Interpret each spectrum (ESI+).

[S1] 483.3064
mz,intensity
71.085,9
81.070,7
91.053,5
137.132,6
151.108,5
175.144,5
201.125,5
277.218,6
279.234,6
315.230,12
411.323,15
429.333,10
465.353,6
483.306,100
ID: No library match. No formula scored well. Fragments with one fitting formula: 81.070 C6H9+, 71.085 C5H11+.

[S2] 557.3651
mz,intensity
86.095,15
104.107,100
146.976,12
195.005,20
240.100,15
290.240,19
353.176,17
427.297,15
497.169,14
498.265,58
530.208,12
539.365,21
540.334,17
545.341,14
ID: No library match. No formula scored well. Fragments with one fitting formula: 104.107 C5H14NO+.

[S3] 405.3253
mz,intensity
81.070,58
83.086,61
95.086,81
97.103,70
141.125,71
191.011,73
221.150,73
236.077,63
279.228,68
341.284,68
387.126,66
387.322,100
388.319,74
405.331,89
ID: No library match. No formula scored well. Fragments with one fitting formula: 95.086 C7H11+, 83.086 C6H11+, 81.070 C6H9+.

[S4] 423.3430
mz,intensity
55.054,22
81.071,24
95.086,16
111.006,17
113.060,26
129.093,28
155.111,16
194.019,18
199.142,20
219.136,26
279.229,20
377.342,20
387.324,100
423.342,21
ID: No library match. No formula scored well. Fragments with one fitting formula: 113.060 C6H9O2+, 95.086 C7H11+, 81.071 C6H9+, 55.054 C4H7+.

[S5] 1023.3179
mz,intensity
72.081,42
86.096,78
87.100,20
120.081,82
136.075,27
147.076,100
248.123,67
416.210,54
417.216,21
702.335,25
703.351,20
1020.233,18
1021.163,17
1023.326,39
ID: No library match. No formula scored well. Fragments with one fitting formula: 147.076 C5H11N2O3+, 120.081 C8H10N+, 86.096 C5H12N+, 72.081 C4H10N+.

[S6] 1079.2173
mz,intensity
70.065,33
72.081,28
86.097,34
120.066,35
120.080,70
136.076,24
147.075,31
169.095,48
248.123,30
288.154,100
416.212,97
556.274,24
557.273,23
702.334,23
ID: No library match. No formula scored well. Fragments with one fitting formula: 147.075 C5H11N2O3+, 120.080 C8H10N+, 120.066 C4H10NO3+, 86.097 C5H12N+, 72.081 C4H10N+, 70.065 C4H8N+.

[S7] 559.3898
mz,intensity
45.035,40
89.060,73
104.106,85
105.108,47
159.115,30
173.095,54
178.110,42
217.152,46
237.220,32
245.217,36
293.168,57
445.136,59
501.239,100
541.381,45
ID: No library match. No formula scored well. Losses from the precursor: H2O to 541.381. Fragments with one fitting formula: 104.106 C5H14NO+, 89.060 C4H9O2+, 45.035 C2H5O+.

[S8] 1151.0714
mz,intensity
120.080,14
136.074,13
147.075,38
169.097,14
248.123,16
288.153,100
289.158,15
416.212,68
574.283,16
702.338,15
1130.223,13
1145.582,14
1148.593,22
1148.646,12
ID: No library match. No formula scored well. Fragments with one fitting formula: 147.075 C5H11N2O3+.

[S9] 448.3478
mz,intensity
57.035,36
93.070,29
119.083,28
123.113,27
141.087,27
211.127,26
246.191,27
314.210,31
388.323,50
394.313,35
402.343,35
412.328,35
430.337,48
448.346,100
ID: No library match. No formula scored well. Losses from the precursor: H2O to 430.337, 2 H2O to 412.328, CH2O2 to 402.343, 3 H2O to 394.313. Fragments with one fitting formula: 93.070 C7H9+.

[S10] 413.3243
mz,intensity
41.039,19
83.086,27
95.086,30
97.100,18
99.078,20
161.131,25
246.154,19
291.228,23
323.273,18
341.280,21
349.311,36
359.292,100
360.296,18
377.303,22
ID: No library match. No formula scored well. Losses from the precursor: 2 H2O to 377.303, 3 H2O to 359.292. Fragments with one fitting formula: 95.086 C7H11+, 83.086 C6H11+, 41.039 C3H5+.

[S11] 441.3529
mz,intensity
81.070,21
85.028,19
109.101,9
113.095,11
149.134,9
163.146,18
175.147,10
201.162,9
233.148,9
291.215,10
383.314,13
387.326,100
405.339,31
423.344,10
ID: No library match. No formula scored well. Fragments with one fitting formula: 109.101 C8H13+, 85.028 C4H5O2+, 81.070 C6H9+.

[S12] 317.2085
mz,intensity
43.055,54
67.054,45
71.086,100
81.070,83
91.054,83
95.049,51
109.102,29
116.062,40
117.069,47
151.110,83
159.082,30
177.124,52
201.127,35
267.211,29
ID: Best ion formula, uncertain: C18H30NaO3+. Confidence 0.66.
Peak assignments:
- 43.055 C3H7+
- 67.054 C5H7+
- 71.086 C5H11+
- 81.070 C6H9+
- 91.054 C7H7+
- 95.049 C6H7O+
- 109.102 C8H13+
- 116.062 C9H8+•
- 117.069 C9H9+
- 151.110 C8H16NaO+
- 177.124 C10H18NaO+

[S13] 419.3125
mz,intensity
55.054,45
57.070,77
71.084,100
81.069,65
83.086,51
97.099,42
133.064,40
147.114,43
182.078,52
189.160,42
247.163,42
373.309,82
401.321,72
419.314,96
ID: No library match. Tentative formulas, best first: C24H44NaO4+, score 0.09. Fragments with one fitting formula: 83.086 C6H11+, 81.069 C6H9+, 71.084 C5H11+, 57.070 C4H9+, 55.054 C4H7+.

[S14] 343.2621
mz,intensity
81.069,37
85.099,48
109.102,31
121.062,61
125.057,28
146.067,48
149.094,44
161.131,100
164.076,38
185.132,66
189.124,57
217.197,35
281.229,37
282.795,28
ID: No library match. No formula scored well. Fragments with one fitting formula: 109.102 C8H13+, 81.069 C6H9+.

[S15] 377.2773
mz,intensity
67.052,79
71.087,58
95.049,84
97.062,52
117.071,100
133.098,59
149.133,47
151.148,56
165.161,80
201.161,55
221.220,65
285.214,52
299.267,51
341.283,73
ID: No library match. No formula scored well. Fragments with one fitting formula: 151.148 C11H19+, 149.133 C11H17+, 117.071 C9H9+.

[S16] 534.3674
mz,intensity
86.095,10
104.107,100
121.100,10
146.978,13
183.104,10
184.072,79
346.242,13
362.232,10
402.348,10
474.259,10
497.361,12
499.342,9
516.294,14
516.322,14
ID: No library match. No formula scored well. Fragments with one fitting formula: 104.107 C5H14NO+, 86.095 C5H12N+.

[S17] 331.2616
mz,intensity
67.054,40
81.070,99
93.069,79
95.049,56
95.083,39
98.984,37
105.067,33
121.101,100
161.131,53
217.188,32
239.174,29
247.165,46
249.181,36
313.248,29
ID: Best ion formula, uncertain: C22H35O2+.

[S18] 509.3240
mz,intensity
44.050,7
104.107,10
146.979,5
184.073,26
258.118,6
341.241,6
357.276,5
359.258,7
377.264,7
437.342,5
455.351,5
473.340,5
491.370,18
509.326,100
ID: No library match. No formula scored well. Fragments with one fitting formula: 104.107 C5H14NO+, 44.050 C2H6N+.

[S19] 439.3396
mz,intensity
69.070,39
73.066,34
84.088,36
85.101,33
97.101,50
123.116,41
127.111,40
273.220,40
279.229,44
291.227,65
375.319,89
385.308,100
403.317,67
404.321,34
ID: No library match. No formula scored well. Losses from the precursor: 2 H2O to 403.317, 3 H2O to 385.308. Fragments with one fitting formula: 123.116 C9H15+, 97.101 C7H13+, 85.101 C6H13+, 73.066 C4H9O+, 69.070 C5H9+.

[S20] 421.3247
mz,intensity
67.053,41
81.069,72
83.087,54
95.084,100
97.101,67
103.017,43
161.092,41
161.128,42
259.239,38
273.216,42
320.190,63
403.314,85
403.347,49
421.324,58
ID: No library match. No formula scored well. Losses from the precursor: H2O to 403.314. Fragments with one fitting formula: 97.101 C7H13+, 81.069 C6H9+.

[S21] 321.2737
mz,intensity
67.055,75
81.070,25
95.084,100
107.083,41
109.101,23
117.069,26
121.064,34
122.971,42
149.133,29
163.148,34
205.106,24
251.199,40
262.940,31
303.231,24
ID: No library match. No formula scored well. Fragments with one fitting formula: 109.101 C8H13+, 81.070 C6H9+, 67.055 C5H7+.

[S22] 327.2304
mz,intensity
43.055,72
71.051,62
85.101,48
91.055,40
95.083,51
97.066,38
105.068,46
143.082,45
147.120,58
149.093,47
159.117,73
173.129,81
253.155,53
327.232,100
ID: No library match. No formula scored well. Fragments with one fitting formula: 159.117 C12H15+, 91.055 C7H7+, 85.101 C6H13+, 43.055 C3H7+.

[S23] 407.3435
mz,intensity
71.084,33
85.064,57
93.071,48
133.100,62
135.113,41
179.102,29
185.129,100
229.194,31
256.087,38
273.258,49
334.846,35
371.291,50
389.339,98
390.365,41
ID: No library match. No formula scored well. Fragments with one fitting formula: 93.071 C7H9+, 71.084 C5H11+.

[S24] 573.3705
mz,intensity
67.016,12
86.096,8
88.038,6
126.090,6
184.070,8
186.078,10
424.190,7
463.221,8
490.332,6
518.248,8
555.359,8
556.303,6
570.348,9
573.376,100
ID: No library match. No formula scored well. Losses from the precursor: H2O to 555.359. Fragments with one fitting formula: 88.038 C3H6NO2+, 86.096 C5H12N+.

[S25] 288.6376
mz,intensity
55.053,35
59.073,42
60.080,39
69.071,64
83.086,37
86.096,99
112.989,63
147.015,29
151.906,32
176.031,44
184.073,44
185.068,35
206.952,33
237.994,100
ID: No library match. No formula scored well. Fragments with one fitting formula: 86.096 C5H12N+, 83.086 C6H11+, 60.080 C3H10N+, 55.053 C4H7+.

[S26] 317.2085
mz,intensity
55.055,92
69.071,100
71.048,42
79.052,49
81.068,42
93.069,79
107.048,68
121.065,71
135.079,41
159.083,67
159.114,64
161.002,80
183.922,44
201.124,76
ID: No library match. No formula scored well. Fragments with one fitting formula: 69.071 C5H9+, 55.055 C4H7+.

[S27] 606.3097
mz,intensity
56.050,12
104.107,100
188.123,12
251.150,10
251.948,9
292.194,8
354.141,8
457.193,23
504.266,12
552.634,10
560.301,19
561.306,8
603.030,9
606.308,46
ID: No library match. No formula scored well. Losses from the precursor: CH2O2 to 560.301. Fragments with one fitting formula: 104.107 C5H14NO+, 56.050 C3H6N+.

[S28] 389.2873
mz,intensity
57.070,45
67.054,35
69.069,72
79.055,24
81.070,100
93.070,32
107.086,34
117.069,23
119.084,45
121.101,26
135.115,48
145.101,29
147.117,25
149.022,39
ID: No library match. No formula scored well. Fragments with one fitting formula: 147.117 C11H15+, 145.101 C11H13+, 121.101 C9H13+, 107.086 C8H11+, 93.070 C7H9+, 81.070 C6H9+, 79.055 C6H7+, 69.069 C5H9+, 67.054 C5H7+, 57.070 C4H9+.

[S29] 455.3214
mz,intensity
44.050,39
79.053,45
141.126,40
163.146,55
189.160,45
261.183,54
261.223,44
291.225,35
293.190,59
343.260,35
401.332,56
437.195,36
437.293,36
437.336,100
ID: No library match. No formula scored well. Fragments with one fitting formula: 44.050 C2H6N+.

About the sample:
Organism: Homo sapiens
Mass spectrometer: 6545 Q-TOF LC/MS
Title: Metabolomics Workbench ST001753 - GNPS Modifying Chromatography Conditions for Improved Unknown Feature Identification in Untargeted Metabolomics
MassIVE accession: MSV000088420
